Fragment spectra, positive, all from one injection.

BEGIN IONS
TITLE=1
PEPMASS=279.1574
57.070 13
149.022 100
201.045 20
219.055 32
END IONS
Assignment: [M+H]+ of C16H22O4; a weak lead is Dibutyl phthalate, CCCCOC(=O)c1ccccc1C(=O)OCCCC or something close to it. This scan alone may not settle the call. Retention time: 7.8 min.
Structure candidates for C16H22O4 [M+H]+, most likely first: Dibutyl phthalate, CCCCOC(=O)c1ccccc1C(=O)OCCCC: 0.64 | Diisobutyl phthalate, CC(C)COC(=O)c1ccccc1C(=O)OCC(C)C: 0.05 | other: 0.31
Peak formulas, by exact mass: 149.022 = C8H5O3+ | 57.070 = C4H9+

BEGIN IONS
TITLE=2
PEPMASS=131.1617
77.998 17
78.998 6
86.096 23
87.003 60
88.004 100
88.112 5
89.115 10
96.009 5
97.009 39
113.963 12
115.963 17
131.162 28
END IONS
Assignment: Mass differences fit C3H6 to 89.115. No formula scored well. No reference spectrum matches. Retention time: 7.6 min.

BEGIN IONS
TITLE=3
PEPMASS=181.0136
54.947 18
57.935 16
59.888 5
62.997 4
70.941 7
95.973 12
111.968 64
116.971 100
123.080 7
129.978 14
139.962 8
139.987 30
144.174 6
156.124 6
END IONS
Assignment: Reads as inorganic or metal-containing ion. Retention time: 7.7 min.

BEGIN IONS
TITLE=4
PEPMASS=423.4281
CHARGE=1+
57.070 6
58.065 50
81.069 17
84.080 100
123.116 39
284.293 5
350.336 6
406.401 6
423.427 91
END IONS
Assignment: [M+H]+ of C27H54N2O; probably N-(2,2,6,6-tetramethylpiperidin-4-yl)octadecanamide, CCCCCCCCCCCCCCCCCC(=O)NC1CC(C)(C)NC(C)(C)C1 or a near isomer. Retention time: 7.6 min.
Structure candidates for C27H54N2O [M+H]+, most likely first: N-(2,2,6,6-tetramethylpiperidin-4-yl)octadecanamide, CCCCCCCCCCCCCCCCCC(=O)NC1CC(C)(C)NC(C)(C)C1: 0.78 | other: 0.22
Peak formulas, by exact mass: 423.427 = C27H55N2O+ (precursor) | 406.401 = C27H52NO+ | 284.293 = C18H38NO+ | 123.116 = C9H15+ | 84.080 = C5H10N+ | 81.069 = C6H9+ | 58.065 = C3H8N+ | 57.070 = C4H9+

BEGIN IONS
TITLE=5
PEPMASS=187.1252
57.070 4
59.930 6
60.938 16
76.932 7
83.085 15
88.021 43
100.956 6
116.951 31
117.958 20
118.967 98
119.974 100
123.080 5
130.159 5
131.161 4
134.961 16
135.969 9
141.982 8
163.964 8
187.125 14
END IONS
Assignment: Tentative composition C9H19N2S+. This scan alone may not settle the call. Much of the strong signal is not assigned to this ion. Retention time: 7.6 min.

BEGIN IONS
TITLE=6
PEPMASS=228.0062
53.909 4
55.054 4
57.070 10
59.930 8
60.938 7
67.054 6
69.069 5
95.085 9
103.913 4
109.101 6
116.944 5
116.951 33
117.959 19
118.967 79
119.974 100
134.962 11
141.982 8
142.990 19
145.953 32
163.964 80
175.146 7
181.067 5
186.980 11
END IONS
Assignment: Reads as inorganic or metal-containing ion. Retention time: 7.8 min.

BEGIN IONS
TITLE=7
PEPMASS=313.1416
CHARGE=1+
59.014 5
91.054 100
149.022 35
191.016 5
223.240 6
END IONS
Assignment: Tentative composition C17H22NaO4+. Likely class: Benzene and substituted derivatives. Retention time: 7.7 min.
Peak formulas, by exact mass: 91.054 = C7H7+

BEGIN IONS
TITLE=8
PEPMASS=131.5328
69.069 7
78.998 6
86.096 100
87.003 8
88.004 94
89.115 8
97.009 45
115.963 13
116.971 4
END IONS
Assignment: No formula scored well. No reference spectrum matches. Retention time: 7.8 min.

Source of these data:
Acquired on: Q Exactive
Study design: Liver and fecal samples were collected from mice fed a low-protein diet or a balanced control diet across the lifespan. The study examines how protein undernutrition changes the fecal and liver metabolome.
Run type: blank
Study: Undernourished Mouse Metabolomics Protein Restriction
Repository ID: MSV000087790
